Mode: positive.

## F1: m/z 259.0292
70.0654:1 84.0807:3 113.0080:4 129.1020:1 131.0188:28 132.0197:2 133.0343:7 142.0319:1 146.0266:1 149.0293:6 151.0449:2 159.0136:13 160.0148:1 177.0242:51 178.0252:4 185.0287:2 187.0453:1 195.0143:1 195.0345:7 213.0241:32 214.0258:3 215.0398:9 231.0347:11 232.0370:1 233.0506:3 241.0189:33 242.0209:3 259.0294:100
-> Neutral losses: H2O to 241.0189, CO to 231.0347, CO2 to 215.0398, CH2O2 to 213.0241. Ranked ion formulas (unconfirmed): C10H12ClN2O2S+ (score 0.60, explains 63%); C9H12N2O3PS+ (score 0.11, explains 65%). Top candidate: [M+H]+ of C10H11ClN2O2S. Assuming C10H12ClN2O2S+: main product ions: 241.0189 C10H10ClN2OS+, 231.0347 C9H12ClN2OS+, 213.0241 C9H10ClN2S+, 177.0242 C6H10ClN2S+. Observed at 0.3 min.

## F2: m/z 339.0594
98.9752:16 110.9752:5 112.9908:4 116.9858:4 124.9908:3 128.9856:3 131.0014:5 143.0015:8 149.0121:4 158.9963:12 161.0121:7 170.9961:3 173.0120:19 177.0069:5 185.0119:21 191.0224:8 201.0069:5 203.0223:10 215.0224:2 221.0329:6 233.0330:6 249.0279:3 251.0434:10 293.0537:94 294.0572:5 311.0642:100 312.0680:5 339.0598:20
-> Likely metal adduct ion. Observed at 0.3 min.

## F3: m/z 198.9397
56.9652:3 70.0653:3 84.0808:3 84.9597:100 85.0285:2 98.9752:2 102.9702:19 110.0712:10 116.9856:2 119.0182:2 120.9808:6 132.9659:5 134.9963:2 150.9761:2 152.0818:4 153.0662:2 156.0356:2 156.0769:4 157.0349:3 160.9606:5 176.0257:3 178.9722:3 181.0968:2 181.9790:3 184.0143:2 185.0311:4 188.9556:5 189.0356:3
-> Likely inorganic or metal-containing ion. Observed at 0.2 min.

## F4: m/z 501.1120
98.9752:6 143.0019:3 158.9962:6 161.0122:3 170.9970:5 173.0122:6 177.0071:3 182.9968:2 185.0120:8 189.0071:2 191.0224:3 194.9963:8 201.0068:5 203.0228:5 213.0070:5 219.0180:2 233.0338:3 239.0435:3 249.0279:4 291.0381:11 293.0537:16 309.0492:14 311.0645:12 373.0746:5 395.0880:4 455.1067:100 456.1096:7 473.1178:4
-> Likely metal adduct ion. Observed at 0.3 min.

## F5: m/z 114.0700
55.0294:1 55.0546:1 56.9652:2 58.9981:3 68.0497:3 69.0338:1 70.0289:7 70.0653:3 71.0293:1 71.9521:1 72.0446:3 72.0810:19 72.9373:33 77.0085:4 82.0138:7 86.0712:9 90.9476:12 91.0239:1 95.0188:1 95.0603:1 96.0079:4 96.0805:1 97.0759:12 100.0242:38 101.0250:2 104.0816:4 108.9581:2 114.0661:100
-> No annotation. Observed at 0.3 min.

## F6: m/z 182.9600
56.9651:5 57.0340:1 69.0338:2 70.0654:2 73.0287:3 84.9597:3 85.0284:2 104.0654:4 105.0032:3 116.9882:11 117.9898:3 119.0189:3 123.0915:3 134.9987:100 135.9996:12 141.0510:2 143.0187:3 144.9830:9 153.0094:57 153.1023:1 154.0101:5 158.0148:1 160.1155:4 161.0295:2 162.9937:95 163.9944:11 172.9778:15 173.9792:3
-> Reads as calcium adduct ion (CaC6H2NO2Na+). Observed at 0.2 min.

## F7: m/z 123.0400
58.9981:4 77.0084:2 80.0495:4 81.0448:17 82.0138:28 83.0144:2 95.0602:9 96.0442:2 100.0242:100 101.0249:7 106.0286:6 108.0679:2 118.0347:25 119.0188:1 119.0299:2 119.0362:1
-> Reads as magnesium adduct ion (MgC4H7N2O+). Observed at 0.2 min.

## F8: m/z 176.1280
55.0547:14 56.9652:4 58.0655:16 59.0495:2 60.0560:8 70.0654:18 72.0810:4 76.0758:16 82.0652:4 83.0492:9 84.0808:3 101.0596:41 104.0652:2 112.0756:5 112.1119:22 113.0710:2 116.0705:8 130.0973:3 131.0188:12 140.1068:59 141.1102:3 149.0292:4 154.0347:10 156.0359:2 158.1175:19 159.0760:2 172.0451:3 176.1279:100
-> Neutral losses: H2O to 158.1175, 2 H2O to 140.1068, CH2O2 + H2O to 112.1119. [M+H]+ of C8H17NO3; best candidate, uncertain: 5-(2-hydroxypropylamino)pentanoic acid, CC(O)CNCCCCC(=O)O. Observed at 0.3 min.
Possible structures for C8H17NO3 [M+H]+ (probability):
  5-(2-hydroxypropylamino)pentanoic acid, CC(O)CNCCCCC(=O)O: 0.61
  5-(3-hydroxypropylamino)pentanoic acid, O=C(O)CCCCNCCCO: 0.09
  not listed: 0.30

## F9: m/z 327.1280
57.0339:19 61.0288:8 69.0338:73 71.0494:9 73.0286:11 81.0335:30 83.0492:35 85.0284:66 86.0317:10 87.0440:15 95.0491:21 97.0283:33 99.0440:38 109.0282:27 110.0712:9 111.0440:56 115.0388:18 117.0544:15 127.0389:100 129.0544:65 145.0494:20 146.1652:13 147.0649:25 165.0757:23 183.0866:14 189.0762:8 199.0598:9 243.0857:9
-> Neutral losses: C6H10O5 to 165.0757, C6H12O6 to 147.0649. Assigned ions: 127.0389 C6H7O3+, 69.0338 C4H5O+. Ion formula C12H23O10+; adduct and structure open. Observed at 0.3 min.
Possible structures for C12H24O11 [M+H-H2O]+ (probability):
  maltitol, OCC(O)C(O)C(OC1OC(CO)C(O)C(O)C1O)C(O)CO: 0.28
  alpha-Galf-(1->2)-Gal-OH, OCC(O)C(O)C(O)C(CO)OC1OC(C(O)CO)C(O)C1O: 0.03
  not listed: 0.69

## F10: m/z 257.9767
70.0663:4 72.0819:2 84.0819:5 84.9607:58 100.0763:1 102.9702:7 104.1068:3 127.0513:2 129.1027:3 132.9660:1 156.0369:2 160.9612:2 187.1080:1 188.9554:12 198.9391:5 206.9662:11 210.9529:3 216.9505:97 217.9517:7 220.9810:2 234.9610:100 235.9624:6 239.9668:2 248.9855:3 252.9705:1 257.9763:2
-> Likely inorganic or metal-containing ion. Observed at 0.2 min.

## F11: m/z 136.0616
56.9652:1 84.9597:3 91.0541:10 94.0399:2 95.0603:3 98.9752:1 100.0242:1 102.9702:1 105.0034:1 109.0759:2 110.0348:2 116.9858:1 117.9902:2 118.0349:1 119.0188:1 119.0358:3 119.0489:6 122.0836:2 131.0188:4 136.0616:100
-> Neutral losses: NH3 to 119.0358. Peaks explained: 119.0358 C5H3N4+, 94.0399 C4H4N3+. Ion formula C5H6N5+; adduct and structure open. Observed at 0.3 min.

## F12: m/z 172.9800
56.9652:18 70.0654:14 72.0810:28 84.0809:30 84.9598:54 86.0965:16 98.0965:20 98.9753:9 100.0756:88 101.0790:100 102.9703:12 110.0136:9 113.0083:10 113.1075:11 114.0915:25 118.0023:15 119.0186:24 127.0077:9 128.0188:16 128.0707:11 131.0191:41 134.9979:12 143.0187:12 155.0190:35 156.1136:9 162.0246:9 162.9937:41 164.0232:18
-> Likely inorganic or metal-containing ion. This scan alone may not settle the call. Observed at 0.2 min.

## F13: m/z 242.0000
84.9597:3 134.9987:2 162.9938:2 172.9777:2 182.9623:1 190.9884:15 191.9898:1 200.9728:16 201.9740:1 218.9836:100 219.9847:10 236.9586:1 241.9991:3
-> Likely inorganic or metal-containing ion. Observed at 0.2 min.

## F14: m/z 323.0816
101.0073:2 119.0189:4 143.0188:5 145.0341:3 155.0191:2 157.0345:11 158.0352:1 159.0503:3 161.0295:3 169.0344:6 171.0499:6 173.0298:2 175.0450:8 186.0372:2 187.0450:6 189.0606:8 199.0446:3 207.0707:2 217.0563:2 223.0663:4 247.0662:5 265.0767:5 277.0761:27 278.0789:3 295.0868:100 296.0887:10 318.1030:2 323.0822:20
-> Neutral losses: CO to 295.0868, CH2O2 to 277.0761. Observed at 0.3 min.

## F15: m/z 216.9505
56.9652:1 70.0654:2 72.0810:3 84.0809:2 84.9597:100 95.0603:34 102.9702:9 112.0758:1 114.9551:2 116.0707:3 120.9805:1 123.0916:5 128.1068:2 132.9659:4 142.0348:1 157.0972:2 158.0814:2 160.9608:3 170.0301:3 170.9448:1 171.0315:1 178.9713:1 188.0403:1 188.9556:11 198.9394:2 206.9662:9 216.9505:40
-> Likely inorganic or metal-containing ion. This scan alone may not settle the call. Observed at 0.2 min.

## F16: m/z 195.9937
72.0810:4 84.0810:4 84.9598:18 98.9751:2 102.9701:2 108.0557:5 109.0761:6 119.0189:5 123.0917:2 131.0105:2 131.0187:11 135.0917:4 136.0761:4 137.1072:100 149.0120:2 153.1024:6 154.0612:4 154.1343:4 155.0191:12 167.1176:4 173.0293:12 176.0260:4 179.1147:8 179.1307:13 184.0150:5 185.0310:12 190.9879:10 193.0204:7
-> Not annotated. Observed at 0.2 min.

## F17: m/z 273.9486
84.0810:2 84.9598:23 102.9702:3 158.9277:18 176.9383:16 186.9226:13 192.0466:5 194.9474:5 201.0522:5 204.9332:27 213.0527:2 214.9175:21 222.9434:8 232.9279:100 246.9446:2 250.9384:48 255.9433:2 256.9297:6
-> Likely inorganic or metal-containing ion. Observed at 0.2 min.

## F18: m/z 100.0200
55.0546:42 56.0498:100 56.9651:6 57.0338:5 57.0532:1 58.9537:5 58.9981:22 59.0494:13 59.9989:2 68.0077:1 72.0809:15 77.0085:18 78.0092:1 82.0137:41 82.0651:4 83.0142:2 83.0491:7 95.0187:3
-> Unknown. Observed at 0.2 min.

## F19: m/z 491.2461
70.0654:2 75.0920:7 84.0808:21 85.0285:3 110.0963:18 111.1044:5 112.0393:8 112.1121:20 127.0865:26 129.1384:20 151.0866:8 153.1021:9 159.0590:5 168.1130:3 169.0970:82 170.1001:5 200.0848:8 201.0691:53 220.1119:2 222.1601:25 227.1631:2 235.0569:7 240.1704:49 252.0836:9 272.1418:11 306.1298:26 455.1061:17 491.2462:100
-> Low-mass fragments fit 169.0970 C8H13N2O2+, 153.1021 C8H13N2O+, 151.0866 C8H11N2O+, 129.1384 C7H17N2+, 127.0865 C6H11N2O+, 112.1121 C7H14N+, 110.0963 C7H12N+, 84.0808 C5H10N+. Possible markers: 84.0808 (lysine or pipecolate immonium). Observed at 0.3 min.

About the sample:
Organism: Rattus norvegicus
Acquired on: Q Exactive
Preparation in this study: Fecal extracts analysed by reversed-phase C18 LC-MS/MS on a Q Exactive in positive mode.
Material: feces
Setting: normal light-dark cycle
Treatment: prebiotic diet
Dataset: ONR Primary - Rat - fecal
MassIVE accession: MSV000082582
